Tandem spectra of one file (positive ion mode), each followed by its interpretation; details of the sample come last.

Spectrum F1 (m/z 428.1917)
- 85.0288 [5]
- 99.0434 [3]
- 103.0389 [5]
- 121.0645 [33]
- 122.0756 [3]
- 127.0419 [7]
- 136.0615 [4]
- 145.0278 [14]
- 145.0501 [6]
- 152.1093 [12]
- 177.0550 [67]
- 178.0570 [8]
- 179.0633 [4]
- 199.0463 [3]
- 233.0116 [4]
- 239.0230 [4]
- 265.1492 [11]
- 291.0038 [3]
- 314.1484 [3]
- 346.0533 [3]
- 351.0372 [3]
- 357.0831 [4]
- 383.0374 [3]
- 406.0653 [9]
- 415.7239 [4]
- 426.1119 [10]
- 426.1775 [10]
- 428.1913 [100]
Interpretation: Fragments with one fitting formula: 103.0389 C4H7O3+, 85.0288 C4H5O2+. RT 1.5 min.

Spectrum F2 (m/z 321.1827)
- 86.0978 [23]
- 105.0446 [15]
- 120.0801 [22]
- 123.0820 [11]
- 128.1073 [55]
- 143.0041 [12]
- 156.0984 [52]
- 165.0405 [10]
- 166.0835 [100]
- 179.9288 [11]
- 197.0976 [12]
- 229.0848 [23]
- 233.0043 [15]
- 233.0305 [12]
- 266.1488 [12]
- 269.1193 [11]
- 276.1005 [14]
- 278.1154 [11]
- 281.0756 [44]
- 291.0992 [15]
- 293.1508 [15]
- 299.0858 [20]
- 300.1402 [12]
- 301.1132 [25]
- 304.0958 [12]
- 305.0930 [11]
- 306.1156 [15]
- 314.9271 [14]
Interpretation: Ion formula probably C17H25N2O4+. This scan alone may not settle the call. Some main peaks are unassigned, so the spectrum may be mixed. RT 3.4 min.

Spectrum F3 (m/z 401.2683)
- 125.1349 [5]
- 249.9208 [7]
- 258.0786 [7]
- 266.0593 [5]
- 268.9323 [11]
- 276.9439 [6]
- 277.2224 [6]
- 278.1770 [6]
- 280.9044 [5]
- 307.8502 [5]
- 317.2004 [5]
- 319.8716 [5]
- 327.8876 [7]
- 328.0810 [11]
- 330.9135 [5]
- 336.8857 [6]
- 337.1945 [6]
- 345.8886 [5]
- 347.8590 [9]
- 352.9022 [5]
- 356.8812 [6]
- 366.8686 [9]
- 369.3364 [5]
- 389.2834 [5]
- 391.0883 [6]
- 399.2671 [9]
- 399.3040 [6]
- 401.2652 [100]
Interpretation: Ion formula probably C23H38NaO4+. Another ion of the same compound would help confirm this. RT 9.5 min.

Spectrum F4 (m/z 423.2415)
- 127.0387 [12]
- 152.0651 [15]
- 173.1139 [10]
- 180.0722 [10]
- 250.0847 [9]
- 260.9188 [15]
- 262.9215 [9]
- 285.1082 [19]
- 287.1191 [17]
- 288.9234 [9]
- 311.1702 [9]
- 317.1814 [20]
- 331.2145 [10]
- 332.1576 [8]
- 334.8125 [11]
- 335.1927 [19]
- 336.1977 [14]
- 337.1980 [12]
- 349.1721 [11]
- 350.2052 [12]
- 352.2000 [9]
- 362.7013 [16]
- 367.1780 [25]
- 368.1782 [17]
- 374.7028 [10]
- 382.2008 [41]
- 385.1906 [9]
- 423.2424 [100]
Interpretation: Neutral losses: C4H8 to 367.1780. RT 9.8 min.

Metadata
Sample origin: Citrus sinensis
Acquired on: maXis 4G
Preparation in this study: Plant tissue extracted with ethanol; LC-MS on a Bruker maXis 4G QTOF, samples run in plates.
Genotype: rootstock: Swingle
Hlb disease rating: 5
Health: Sick
Strain: Valencia
Material: Leaf
Data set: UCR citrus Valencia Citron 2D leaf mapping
